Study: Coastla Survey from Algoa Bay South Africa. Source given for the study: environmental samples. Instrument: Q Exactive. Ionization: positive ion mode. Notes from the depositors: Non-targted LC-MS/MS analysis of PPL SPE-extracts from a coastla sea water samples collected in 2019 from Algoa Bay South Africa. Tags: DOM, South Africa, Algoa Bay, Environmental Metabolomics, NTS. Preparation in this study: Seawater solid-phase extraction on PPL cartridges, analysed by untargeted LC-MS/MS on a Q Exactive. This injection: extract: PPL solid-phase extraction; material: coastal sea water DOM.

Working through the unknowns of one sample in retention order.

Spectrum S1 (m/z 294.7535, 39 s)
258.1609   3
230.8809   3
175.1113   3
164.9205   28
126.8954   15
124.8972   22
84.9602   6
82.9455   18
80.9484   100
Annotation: Likely inorganic or metal-containing ion. Estimated probability 0.65.

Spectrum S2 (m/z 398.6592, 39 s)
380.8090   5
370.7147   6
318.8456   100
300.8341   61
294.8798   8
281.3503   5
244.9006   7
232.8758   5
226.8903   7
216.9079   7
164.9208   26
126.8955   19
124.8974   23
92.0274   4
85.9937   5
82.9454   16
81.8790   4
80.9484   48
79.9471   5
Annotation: Likely inorganic or metal-containing ion. Estimated probability 0.65.

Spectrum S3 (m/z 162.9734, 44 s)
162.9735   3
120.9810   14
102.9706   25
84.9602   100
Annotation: Likely inorganic or metal-containing ion. Estimated probability 0.80.

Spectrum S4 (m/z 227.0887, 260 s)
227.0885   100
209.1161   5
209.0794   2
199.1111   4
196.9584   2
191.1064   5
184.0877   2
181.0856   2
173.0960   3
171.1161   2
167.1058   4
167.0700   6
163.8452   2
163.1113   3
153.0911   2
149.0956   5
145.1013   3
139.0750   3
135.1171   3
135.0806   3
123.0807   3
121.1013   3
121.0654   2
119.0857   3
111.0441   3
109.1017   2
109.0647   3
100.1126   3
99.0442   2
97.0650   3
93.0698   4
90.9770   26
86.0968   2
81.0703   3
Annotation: Best ion formula, uncertain: C9H16NaO5+. The call may need more than this one scan.

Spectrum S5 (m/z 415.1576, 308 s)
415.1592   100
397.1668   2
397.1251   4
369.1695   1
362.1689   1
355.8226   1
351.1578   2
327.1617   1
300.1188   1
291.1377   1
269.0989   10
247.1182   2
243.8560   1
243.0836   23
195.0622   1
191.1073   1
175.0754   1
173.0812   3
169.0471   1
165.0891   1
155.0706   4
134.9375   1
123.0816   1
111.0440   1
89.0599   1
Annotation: By mass alone: 155.0706 C8H11O3+, 111.0440 C6H7O2+. No confident formula. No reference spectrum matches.

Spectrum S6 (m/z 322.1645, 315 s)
322.1651   100 = precursor
304.1544   33 = C17H22NO4+ loss of H2O
286.1444   5 = C17H20NO3+ loss of 2 H2O
276.1591   75
258.1132   5 = C15H16NO3+ loss of C2H8O2
255.1247   4
245.1400   9 = C12H21O5+ loss of C5H3N
244.1329   3
240.1019   4 = C15H14NO2+ loss of C2H10O3
230.1175   12 = C14H16NO2+ loss of C3H8O3
216.1009   8
187.1114   3
182.0811   11 = C9H12NO3+
168.0653   24 = C8H10NO3+
154.0499   38 = C7H8NO3+
142.0498   4 = C6H8NO3+
136.0389   3
123.1167   5 = C9H15+
123.0317   3
95.0858   2
Annotation: C17H24NO5+; most likely C17H23NO5 as [M+H]+. No structure assigned. Estimated probability 0.98.

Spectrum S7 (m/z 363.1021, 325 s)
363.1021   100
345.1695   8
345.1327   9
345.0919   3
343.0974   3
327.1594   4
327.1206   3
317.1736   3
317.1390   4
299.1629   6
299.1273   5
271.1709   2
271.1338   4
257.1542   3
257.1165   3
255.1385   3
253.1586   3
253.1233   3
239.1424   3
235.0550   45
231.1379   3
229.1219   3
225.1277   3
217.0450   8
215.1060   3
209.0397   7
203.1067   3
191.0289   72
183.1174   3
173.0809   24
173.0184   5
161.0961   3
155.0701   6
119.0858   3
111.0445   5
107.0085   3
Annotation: Neutral losses: C6H10O4 to 217.0450. By mass alone: 111.0445 C6H7O2+. No confident formula. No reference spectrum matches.

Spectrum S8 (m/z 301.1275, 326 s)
173.0808   100 = C8H13O4+
155.0701   20 = C8H11O3+
129.0547   8 = C6H9O3+
111.0443   16 = C6H7O2+
101.0601   9 = C5H9O2+
83.0496   6 = C5H7O+
Annotation: C14H21O7+; most likely C14H20O7 as [M+H]+. No structure assigned. Estimated probability 0.77.

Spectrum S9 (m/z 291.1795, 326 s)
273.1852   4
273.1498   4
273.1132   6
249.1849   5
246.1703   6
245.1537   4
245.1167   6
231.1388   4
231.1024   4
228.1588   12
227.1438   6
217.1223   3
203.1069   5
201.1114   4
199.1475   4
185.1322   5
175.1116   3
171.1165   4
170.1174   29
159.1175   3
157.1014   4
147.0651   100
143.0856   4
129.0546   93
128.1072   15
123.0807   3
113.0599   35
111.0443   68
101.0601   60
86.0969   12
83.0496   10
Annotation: By mass alone: 129.0546 C6H9O3+, 128.1072 C7H14NO+, 113.0599 C6H9O2+, 101.0601 C5H9O2+, 86.0969 C5H12N+, 83.0496 C5H7O+. No confident formula. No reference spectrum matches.

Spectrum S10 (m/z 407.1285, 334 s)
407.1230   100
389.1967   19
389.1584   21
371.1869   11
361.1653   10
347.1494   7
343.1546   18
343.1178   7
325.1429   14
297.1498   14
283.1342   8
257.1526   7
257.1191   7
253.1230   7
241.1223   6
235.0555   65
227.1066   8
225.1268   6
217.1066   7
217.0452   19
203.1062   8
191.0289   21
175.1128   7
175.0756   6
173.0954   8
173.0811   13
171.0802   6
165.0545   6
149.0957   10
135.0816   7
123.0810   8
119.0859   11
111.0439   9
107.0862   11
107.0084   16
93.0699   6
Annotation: By mass alone: 123.0810 C8H11O+, 119.0859 C9H11+, 107.0862 C8H11+, 93.0699 C7H9+. No confident formula. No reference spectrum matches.

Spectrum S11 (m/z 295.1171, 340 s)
277.1449   12
259.1328   11
249.1486   9
249.1119   24 = C14H17O4+ loss of CH2O2
235.1335   9
231.1383   6
231.1012   17 = C14H15O3+ loss of CH2O2 + H2O
221.1168   81
217.1227   7 = C14H17O2+ loss of CH2O4
213.0905   8
205.1221   40 = C13H17O2+ loss of C2H2O4
203.1069   51 = C13H15O2+ loss of C2H4O4
189.1275   10 = C13H17O+
189.0919   7 = C12H13O2+
187.1124   14 = C13H15O+
185.0967   15 = C13H13O+
177.1270   22 = C12H17O+
175.1114   21 = C12H15O+
163.0752   33 = C10H11O2+
159.1175   11 = C12H15+
157.1018   14 = C12H13+
153.0911   57 = C9H13O2+
147.1167   6 = C11H15+
145.1014   7 = C11H13+
135.1167   41 = C10H15+
135.0803   69 = C9H11O+
125.0964   18 = C8H13O+
121.0656   12 = C8H9O+
111.0448   8 = C6H7O2+
109.1018   13 = C8H13+
107.0858   100 = C8H11+
97.0293   9 = C5H5O2+
93.0704   25 = C7H9+
91.0551   9 = C7H7+
81.0707   9 = C6H9+
79.0550   7 = C6H7+
Annotation: C15H19O6+; most likely C15H18O6 as [M+H]+. No structure assigned. Estimated probability 0.83.

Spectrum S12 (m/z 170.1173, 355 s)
170.1177   10 = precursor
128.1071   32 = C7H14NO+ loss of C2H2O
86.0969   100 = C5H12N+ loss of C4H4O2
Annotation: C9H16NO2+; most likely C9H15NO2 as [M+H]+. No structure assigned. Estimated probability 0.78.

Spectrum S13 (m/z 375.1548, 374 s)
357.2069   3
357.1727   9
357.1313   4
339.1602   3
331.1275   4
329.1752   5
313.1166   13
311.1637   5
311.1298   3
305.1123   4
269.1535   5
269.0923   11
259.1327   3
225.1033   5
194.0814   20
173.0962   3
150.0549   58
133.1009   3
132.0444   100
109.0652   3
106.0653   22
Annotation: Candidate ion formulas, none certain: C19H23N2O6+ (64% of fragment height). Top candidate: [M+H]+ of C19H22N2O6. Assuming C19H23N2O6+: peaks explained: 269.1535 C18H21O2+, 269.0923 C15H13N2O3+, 225.1033 C14H13N2O+, 194.0814 C10H12NO3+, 150.0549 C8H8NO2+, 132.0444 C8H6NO+, 106.0653 C7H8N+. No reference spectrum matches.

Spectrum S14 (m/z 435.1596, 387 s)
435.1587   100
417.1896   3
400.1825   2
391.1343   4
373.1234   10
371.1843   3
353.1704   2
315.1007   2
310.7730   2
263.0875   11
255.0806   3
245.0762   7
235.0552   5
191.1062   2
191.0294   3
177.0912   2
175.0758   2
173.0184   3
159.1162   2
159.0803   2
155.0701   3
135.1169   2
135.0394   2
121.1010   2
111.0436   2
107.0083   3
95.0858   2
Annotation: By mass alone: 135.1169 C10H15+, 121.1010 C9H13+, 95.0858 C7H11+. No confident formula. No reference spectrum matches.

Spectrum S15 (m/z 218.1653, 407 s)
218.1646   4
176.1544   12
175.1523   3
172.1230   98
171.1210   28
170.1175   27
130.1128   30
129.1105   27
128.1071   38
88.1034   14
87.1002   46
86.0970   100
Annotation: Best ion formula, uncertain: C11H22NO3+. What was isolated is the M+2 isotope of that ion.
